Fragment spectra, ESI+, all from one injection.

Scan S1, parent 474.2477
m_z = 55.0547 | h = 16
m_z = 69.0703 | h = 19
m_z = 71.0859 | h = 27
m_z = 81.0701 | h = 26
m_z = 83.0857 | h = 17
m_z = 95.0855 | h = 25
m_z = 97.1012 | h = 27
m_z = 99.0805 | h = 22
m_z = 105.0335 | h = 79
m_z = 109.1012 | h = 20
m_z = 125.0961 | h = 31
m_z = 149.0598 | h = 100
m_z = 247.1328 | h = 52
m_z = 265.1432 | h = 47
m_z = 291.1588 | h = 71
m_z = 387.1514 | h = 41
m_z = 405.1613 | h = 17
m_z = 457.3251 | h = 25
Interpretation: Ion formula probably C26H36NO7+. Estimated probability 0.63. RT 4.2 min.
Peak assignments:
  55.0547 C4H7+
  69.0703 C5H9+
  71.0859 C5H11+
  81.0701 C6H9+
  83.0857 C6H11+
  95.0855 C7H11+
  97.1012 C7H13+
  99.0805 C6H11O+
  105.0335 C7H5O+
  109.1012 C8H13+
  125.0961 C8H13O+
  149.0598 C9H9O2+
  247.1328 C15H19O3+
  265.1432 C15H21O4+
  291.1588 C17H23O4+

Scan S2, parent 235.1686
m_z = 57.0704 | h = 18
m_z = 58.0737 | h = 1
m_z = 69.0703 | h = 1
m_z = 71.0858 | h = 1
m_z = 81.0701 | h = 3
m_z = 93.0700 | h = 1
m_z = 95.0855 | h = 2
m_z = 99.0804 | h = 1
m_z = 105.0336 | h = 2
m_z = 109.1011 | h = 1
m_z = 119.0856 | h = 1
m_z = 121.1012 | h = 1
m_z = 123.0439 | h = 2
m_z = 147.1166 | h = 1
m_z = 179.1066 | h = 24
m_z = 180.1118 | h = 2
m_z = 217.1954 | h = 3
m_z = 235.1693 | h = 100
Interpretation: [M+H]+ of C15H22O2, probably 3,5-Ditert-butyl-4-hydroxybenzaldehyde, CC(C)(C)c1cc(C=O)cc(C(C)(C)C)c1O. Estimated probability 0.84. RT 4.2 min.
Possible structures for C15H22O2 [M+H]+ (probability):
  3,5-Ditert-butyl-4-hydroxybenzaldehyde, CC(C)(C)c1cc(C=O)cc(C(C)(C)C)c1O: 84%
  3,5-Di-tert-butylsalicylaldehyde, CC(C)(C)c1cc(C=O)c(O)c(C(C)(C)C)c1: 6%
  not listed: 10%
Peak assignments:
  57.0704 C4H9+ (piece *C(C)(C)C)
  69.0703 C5H9+
  71.0858 C5H11+
  81.0701 C6H9+
  93.0700 C7H9+
  95.0855 C7H11+
  99.0804 C6H11O+
  105.0336 C7H5O+ benzoyl
  109.1011 C8H13+
  119.0856 C9H11+
  121.1012 C9H13+
  123.0439 C7H7O2+
  147.1166 C11H15+ (C4H8O2 lost)
  179.1066 C11H15O2+ (piece *c1cc(C=O)cc(C(C)(C)C)c1O)
  235.1693 C15H23O2+ precursor

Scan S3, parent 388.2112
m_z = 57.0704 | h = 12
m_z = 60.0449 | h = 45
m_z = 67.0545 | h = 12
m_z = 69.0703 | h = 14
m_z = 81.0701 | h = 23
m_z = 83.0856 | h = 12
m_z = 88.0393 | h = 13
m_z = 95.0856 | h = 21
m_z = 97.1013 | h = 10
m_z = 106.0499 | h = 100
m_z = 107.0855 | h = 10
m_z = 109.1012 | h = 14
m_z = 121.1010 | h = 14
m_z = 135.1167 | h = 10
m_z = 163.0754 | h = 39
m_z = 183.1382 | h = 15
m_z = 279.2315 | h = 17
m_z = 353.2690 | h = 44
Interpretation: The ion is C22H30NO5+. A better scan would help confirm this. Estimated probability 0.96. RT 4.2 min.
Peak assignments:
  57.0704 C4H9+
  67.0545 C5H7+
  69.0703 C5H9+
  81.0701 C6H9+
  83.0856 C6H11+
  95.0856 C7H11+
  97.1013 C7H13+
  107.0855 C8H11+
  109.1012 C8H13+
  121.1010 C9H13+
  135.1167 C10H15+
  163.0754 C10H11O2+
  183.1382 C11H19O2+

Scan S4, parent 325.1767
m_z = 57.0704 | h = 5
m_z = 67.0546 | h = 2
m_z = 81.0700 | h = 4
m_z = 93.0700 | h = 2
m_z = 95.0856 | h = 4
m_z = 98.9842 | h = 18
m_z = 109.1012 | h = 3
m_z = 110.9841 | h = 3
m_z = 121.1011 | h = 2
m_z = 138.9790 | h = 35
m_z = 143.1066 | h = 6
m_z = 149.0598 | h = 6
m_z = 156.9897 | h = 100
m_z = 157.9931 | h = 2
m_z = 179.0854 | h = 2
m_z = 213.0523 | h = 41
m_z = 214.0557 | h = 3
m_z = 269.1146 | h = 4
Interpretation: Ion C14H30O6P+, likely [M+H]+ of C14H29O6P; structure open. Estimated probability 0.90. RT 4.2 min.
Peak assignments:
  57.0704 C4H9+
  95.0856 C7H11+
  98.9842 H4O4P+
  138.9790 C2H4O5P+
  143.1066 C8H15O2+
  149.0598 C9H9O2+
  156.9897 C2H6O6P+
  213.0523 C6H14O6P+
  269.1146 C10H22O6P+ (C4H8 lost)

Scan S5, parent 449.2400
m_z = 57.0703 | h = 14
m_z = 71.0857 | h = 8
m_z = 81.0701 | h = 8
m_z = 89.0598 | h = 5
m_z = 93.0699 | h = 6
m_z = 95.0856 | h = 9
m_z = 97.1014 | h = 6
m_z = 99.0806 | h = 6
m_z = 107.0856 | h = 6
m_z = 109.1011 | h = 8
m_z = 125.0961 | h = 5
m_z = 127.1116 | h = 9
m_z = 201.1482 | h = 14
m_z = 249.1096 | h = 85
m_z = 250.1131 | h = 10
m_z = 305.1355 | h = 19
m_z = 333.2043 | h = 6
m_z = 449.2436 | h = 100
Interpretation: Small ions: 109.1011 C8H13+, 107.0856 C8H11+, 97.1014 C7H13+, 95.0856 C7H11+, 93.0699 C7H9+, 89.0598 C4H9O2+, 81.0701 C6H9+, 71.0857 C5H11+, 57.0703 C4H9+. RT 4.2 min.

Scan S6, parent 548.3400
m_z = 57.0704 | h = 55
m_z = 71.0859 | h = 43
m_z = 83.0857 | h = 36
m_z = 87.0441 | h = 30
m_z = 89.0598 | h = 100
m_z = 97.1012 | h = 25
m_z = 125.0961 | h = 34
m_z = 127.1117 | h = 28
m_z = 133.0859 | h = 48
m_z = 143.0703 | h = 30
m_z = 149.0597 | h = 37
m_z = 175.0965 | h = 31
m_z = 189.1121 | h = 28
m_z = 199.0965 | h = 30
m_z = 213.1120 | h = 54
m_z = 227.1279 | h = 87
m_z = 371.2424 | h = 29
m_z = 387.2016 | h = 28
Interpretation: Ion formula probably C27H50NO10+. RT 4.2 min.
Peak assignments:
  57.0704 C4H9+
  71.0859 C5H11+
  83.0857 C6H11+
  87.0441 C4H7O2+
  89.0598 C4H9O2+
  97.1012 C7H13+
  125.0961 C8H13O+
  127.1117 C8H15O+
  133.0859 C6H13O3+
  143.0703 C7H11O3+
  149.0597 C9H9O2+
  175.0965 C8H15O4+
  189.1121 C9H17O4+
  199.0965 C10H15O4+
  213.1120 C11H17O4+
  227.1279 C12H19O4+
  371.2424 C20H35O6+
  387.2016 C19H31O8+

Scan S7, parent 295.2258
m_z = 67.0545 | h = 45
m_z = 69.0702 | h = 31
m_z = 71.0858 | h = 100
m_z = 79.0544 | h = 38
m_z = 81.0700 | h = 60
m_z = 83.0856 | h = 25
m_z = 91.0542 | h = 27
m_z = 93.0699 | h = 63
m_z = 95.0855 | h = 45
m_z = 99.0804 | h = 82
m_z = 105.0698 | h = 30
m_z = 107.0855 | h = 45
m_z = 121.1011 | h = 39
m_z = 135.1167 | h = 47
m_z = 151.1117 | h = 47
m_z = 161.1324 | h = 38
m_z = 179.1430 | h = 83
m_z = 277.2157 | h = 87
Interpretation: Tentatively the lipid FA 18:3;O (C18H30O3, [M+H]+). Estimated probability 0.55. RT 4.3 min.
Peak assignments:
  67.0545 C5H7+
  69.0702 C5H9+
  71.0858 C5H11+
  79.0544 C6H7+
  81.0700 C6H9+
  83.0856 C6H11+
  91.0542 C7H7+
  93.0699 C7H9+
  95.0855 C7H11+
  99.0804 C6H11O+
  105.0698 C8H9+
  107.0855 C8H11+
  121.1011 C9H13+
  135.1167 C10H15+
  151.1117 C10H15O+
  161.1324 C12H17+
  179.1430 C12H19O+
  277.2157 C18H29O2+ (H2O lost)

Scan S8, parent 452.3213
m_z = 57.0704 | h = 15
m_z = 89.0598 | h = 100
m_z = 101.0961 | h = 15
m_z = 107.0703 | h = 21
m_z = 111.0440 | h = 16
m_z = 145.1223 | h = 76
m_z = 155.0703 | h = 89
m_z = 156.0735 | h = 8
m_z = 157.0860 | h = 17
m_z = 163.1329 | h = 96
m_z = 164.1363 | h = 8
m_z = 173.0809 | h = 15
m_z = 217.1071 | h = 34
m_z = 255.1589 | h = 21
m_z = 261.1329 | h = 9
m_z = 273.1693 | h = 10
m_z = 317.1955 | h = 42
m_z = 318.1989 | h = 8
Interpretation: [M+NH4]+ of C22H42O8, probably Bis[2-(2-butoxyethoxy)ethyl] hexandioate, CCCCOCCOCCOC(=O)CCCCC(=O)OCCOCCOCCCC. Estimated probability 0.71. RT 4.2 min.
Possible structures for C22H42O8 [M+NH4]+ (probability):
  Bis[2-(2-butoxyethoxy)ethyl] hexandioate, CCCCOCCOCCOC(=O)CCCCC(=O)OCCOCCOCCCC: 71%
  bis[2-(2-butoxyethoxy)ethyl] 2-propylpropanedioate, CCCCOCCOCCOC(=O)C(CCC)C(=O)OCCOCCOCCCC: 3%
  not listed: 26%
Peak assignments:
  57.0704 C4H9+ (piece *CCCC)
  89.0598 C4H9O2+
  101.0961 C6H13O+ (piece *CCOCCCC)
  107.0703 C4H11O3+
  111.0440 C6H7O2+
  145.1223 C8H17O2+ (piece *CCOCCOCCCC)
  155.0703 C8H11O3+
  157.0860 C8H13O3+
  163.1329 C8H19O3+ (piece *OCCOCCOCCCC)
  173.0809 C8H13O4+
  217.1071 C10H17O5+

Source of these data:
Source: Homo sapiens
Instrument: Q Exactive
Extract: ethanol-water (9:1)
Method: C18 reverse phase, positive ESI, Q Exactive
Material: oral cavity swab
Time: day 8
Accession: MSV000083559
